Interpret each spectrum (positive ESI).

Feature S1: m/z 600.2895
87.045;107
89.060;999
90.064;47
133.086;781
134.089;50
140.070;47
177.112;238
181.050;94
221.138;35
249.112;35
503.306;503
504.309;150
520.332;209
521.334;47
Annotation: Tentatively O=S(=O)(O)OCCOCCOCCOCCOCCOCCOCCOCCOCCOCCOCCO (C22H46O15S, [M+NH4]+). Confidence 0.65. RT = 137 s.
Assigned peaks: 87.045 = C4H7O2+; 89.060 = C4H9O2+; 177.112 = C8H17O4+; 181.050 = C9H9O4+; 503.306 = C22H47O12+
Chance of each structure for C22H46O15S [M+NH4]+: O=S(=O)(O)OCCOCCOCCOCCOCCOCCOCCOCCOCCOCCOCCO: 65%; none of these: 35%

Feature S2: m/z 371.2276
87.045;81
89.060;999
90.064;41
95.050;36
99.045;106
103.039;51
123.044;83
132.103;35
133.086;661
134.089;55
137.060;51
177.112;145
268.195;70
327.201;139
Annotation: [M+H]+ of C16H34O9, probably Octaethylene glycol, OCCOCCOCCOCCOCCOCCOCCOCCO. Likely class: Organooxygen compounds. Confidence 0.87. RT = 130 s.
Assigned peaks: 87.045 = C4H7O2+; 89.060 = C4H9O2+; 99.045 = C5H7O2+; 103.039 = C4H7O3+; 123.044 = C7H7O2+; 137.060 = C8H9O2+; 177.112 = C8H17O4+; 327.201 = C14H31O8+
Chance of each structure for C16H34O9 [M+H]+: Octaethylene glycol, OCCOCCOCCOCCOCCOCCOCCOCCO: 87%; none of these: 13%

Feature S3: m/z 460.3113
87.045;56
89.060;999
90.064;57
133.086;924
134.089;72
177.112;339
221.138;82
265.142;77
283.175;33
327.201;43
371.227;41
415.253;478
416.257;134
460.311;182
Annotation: Tentatively PEG-10EO, CCOCCOCCOCCOCCOCCOCCOCCOCCOCCO (C20H42O10, [M+NH4]+). Likely class: Organooxygen compounds. Confidence 0.55. RT = 132 s.
Assigned peaks: 87.045 = C4H7O2+; 89.060 = C4H9O2+; 177.112 = C8H17O4+; 221.138 = C10H21O5+; 327.201 = C14H31O8+; 371.227 = C16H35O9+; 415.253 = C18H39O10+; 460.311 = precursor
Chance of each structure for C20H42O10 [M+NH4]+: PEG-10EO, CCOCCOCCOCCOCCOCCOCCOCCOCCOCCO: 55%; none of these: 45%

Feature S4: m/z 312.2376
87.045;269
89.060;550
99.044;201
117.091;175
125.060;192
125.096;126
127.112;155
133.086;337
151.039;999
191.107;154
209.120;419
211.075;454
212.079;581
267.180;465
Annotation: Ion C14H34NO6+, likely [M+NH4]+ of C14H30O6; structure open. Confidence 0.81. RT = 134 s.
Assigned peaks: 87.045 = C4H7O2+; 89.060 = C4H9O2+; 99.044 = C5H7O2+; 117.091 = C6H13O2+; 125.060 = C7H9O2+; 125.096 = C8H13O+; 127.112 = C8H15O+; 267.180 = C12H27O6+

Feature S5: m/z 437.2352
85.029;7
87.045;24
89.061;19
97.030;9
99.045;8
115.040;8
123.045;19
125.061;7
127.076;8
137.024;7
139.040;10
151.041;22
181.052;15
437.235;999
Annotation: Tentative composition C18H38NaO10+. Another ion of the same compound would help confirm this. RT = 138 s

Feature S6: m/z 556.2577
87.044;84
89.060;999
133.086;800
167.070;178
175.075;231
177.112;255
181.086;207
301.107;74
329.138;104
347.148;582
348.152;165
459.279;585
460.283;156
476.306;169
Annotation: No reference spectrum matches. No formula scored well. Low-mass fragments fit 89.060 C4H9O2+, 87.044 C4H7O2+. RT = 130 s

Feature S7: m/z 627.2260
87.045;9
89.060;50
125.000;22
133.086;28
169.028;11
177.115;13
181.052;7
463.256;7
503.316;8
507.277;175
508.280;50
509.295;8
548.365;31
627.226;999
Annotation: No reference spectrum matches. No formula scored well. Low-mass fragments fit 89.060 C4H9O2+. RT = 137 s

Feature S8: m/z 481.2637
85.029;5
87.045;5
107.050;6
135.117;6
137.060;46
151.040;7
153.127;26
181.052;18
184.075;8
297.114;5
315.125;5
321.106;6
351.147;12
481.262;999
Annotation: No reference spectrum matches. No formula scored well. Low-mass fragments fit 153.127 C10H17O+, 135.117 C10H15+. RT = 132 s

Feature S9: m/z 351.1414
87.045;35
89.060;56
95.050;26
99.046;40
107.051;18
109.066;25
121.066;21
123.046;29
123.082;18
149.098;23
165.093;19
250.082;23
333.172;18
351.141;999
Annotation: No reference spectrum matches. No formula scored well. Low-mass fragments fit 89.060 C4H9O2+, 87.045 C4H7O2+. RT = 135 s

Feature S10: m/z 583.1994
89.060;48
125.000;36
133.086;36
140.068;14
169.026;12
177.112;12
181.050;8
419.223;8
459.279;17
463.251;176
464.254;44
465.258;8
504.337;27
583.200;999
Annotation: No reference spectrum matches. No formula scored well. Low-mass fragments fit 89.060 C4H9O2+. RT = 130 s

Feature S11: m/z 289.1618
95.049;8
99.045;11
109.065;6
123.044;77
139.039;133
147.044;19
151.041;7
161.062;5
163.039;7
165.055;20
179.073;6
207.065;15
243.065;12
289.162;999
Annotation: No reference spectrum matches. No formula scored well. Low-mass fragments fit 95.049 C6H7O+. RT = 132 s

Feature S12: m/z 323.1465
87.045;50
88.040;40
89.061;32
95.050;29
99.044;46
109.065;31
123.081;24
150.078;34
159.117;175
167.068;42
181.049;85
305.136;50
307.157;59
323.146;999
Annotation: Ion C15H24NaO6+, likely [M+Na]+ of C15H24O6; structure open. Confidence 0.77. RT = 134 s.
Assigned peaks: 87.045 = C4H7O2+; 95.050 = C6H7O+; 99.044 = C5H7O2+; 109.065 = C7H9O+; 123.081 = C8H11O+; 159.117 = C12H15+; 167.068 = C7H12NaO3+; 181.049 = C9H9O4+; 305.136 = C15H22NaO5+; 323.146 = precursor

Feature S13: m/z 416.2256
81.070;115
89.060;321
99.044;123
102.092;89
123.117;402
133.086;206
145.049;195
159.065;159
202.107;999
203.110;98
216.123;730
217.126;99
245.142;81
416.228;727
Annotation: Tentative composition C20H34NO8+. This scan alone may not settle the call. Confidence 0.64. RT = 138 s.
Assigned peaks: 81.070 = C6H9+; 89.060 = C4H9O2+; 99.044 = C5H7O2+; 102.092 = C5H12NO+; 123.117 = C9H15+; 145.049 = C6H9O4+; 159.065 = C7H11O4+; 202.107 = C9H16NO4+; 216.123 = C10H18NO4+; 416.228 = precursor

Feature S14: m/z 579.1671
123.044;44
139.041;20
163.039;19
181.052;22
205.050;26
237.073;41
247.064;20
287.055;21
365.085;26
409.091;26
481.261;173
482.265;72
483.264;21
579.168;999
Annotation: Tentative composition C25H32NaO14+. RT = 133 s

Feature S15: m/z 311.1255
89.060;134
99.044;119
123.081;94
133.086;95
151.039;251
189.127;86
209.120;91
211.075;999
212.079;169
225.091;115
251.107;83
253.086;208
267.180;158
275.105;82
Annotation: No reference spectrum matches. No formula scored well. Low-mass fragments fit 123.081 C8H11O+, 99.044 C5H7O2+, 89.060 C4H9O2+. RT = 134 s

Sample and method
Source given for the study: drinking fountain
Acquired on: Q Exactive
Preparation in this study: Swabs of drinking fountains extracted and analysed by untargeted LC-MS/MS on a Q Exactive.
Sample: material: drinking fountain swab; setting: public drinking fountain
Dataset: Wide MS Course Human Habitat Group 5
Accession: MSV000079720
